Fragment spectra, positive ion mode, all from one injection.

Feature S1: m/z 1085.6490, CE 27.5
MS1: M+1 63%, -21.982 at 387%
strong (>30%): 104.1074 [C5H14NO+] 507.2502 483.2502 146.9823 [C2H5NaO4P+] 542.3239
medium (5-30%): 86.0967 [C5H12N+] 566.3234 337.2746 359.2579
weak (<5%): 91.9519 383.2556
-> Tentative composition C54H100N2NaO14P2+. Confidence 0.64. RT 152 s.

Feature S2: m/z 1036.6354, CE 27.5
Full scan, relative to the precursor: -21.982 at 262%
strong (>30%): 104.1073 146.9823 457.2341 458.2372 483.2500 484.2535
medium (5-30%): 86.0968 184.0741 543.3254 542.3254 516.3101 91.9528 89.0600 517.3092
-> Small ions: 104.1073 C5H14NO+, 89.0600 C4H9O2+, 86.0968 C5H12N+. No confident formula. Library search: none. RT 149 s.

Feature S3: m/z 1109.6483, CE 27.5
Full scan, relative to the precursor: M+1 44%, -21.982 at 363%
strong (>30%): 507.2500 104.1074 [C5H14NO+]
medium (5-30%): 566.3234 146.9823 [C2H5NaO4P+] 86.0967 [C5H12N+] 531.2498 483.2489 383.2560
weak (<5%): 542.3244
-> Tentative composition C56H100N2NaO14P2+. Confidence 0.88. RT 151 s.

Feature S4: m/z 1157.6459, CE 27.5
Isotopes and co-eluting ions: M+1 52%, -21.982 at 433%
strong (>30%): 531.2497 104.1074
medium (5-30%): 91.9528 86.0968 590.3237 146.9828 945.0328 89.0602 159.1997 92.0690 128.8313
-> Tentative composition C60H100N2NaO14P2+. This ion alone may not settle the call. Much of the strong signal is not assigned to this ion. RT 150 s.

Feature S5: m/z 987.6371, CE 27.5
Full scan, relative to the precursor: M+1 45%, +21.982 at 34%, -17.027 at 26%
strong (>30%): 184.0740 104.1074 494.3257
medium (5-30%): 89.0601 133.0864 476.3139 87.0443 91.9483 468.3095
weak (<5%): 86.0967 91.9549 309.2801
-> Small ions: 104.1074 C5H14NO+, 89.0601 C4H9O2+, 87.0443 C4H7O2+. No confident formula. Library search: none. RT 150 s.

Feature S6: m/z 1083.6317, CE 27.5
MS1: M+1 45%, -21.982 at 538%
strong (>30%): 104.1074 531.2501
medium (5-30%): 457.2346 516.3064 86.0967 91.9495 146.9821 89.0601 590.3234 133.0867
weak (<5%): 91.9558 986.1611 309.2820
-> Small ions: 104.1074 C5H14NO+, 89.0601 C4H9O2+, 86.0967 C5H12N+. No confident formula. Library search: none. RT 150 s.

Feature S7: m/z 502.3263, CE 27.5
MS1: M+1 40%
strong (>30%): 502.3311 [C26H49NO6P+ (precursor)] 86.0967 [C5H12N+]
medium (5-30%): 443.2576 [C23H40O6P+ loss of C3H9N] 163.0161 [C5H8O4P+] 125.0003 [C2H6O4P+]
weak (<5%): 184.0738 [C5H15NO4P+] 181.0269 [C5H10O5P+] 81.0703 [C6H9+] 361.2765 [C23H37O3+ loss of C3H12NO3P] 95.0858 [C7H11+] 71.0734 67.0548 93.0706
-> Likely formula C26H48NO6P ([M+H]+, ion C26H49NO6P+). Confidence 0.72. RT 152 s.

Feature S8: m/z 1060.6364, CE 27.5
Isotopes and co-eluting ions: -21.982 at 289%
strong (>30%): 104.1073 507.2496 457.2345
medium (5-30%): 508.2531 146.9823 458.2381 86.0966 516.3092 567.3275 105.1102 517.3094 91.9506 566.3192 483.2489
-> Small ions: 104.1073 C5H14NO+, 86.0966 C5H12N+. No confident formula. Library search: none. RT 150 s.

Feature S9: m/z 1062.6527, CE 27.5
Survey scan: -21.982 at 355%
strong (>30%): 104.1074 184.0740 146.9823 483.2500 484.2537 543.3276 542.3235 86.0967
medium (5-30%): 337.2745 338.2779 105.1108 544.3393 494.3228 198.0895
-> Tentative composition C52H100N2NaO14P2+. What was isolated is the M+1 isotope of that ion. Confidence 0.87. RT 152 s.

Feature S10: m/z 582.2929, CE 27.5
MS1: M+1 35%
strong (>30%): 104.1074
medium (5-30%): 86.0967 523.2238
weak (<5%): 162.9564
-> Precursor loses C3H9N to 523.2238. Small ions: 104.1074 C5H14NO+, 86.0967 C5H12N+. No confident formula. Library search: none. RT 152 s.

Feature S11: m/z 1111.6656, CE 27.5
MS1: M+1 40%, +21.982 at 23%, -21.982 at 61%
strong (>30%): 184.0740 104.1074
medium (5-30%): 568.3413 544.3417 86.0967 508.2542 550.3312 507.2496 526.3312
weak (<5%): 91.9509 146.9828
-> Tentative composition C56H100N2NaO14P2+. What was isolated is the M+2 isotope of that ion. Confidence 0.64. RT 152 s.

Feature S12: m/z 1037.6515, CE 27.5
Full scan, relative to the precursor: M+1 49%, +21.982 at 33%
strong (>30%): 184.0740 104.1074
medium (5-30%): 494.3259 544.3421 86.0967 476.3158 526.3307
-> Small ions: 104.1074 C5H14NO+, 86.0967 C5H12N+. No confident formula. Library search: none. RT 152 s.

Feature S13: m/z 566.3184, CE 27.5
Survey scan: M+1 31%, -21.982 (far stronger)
strong (>30%): 104.1074 [C5H14NO+] 507.2502 [C25H41NaO7P+ loss of C3H9N] 146.9823 [C2H5NaO4P+]
medium (5-30%): 86.0967 [C5H12N+] 383.2568
weak (<5%): 361.2745
-> A weak lead: LPC 20:4, C28H50NO7P, [M+Na]+. Confidence 0.54. RT 151 s.

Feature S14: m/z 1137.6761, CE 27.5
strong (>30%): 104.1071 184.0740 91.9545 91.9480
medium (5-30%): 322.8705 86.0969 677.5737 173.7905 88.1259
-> Tentative composition C60H101N2O14P2+. What was isolated is the M+2 isotope of that ion. Confidence 0.84. RT 153 s.

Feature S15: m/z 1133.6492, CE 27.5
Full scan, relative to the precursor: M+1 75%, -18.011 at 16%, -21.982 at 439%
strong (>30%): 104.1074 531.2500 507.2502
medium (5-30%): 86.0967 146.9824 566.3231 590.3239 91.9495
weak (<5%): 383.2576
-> Small ions: 104.1074 C5H14NO+, 86.0967 C5H12N+. No confident formula. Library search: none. RT 152 s.

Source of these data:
Instrument: Thermo Q Exactive Orbitrap
Run type: pooled QC
Sample: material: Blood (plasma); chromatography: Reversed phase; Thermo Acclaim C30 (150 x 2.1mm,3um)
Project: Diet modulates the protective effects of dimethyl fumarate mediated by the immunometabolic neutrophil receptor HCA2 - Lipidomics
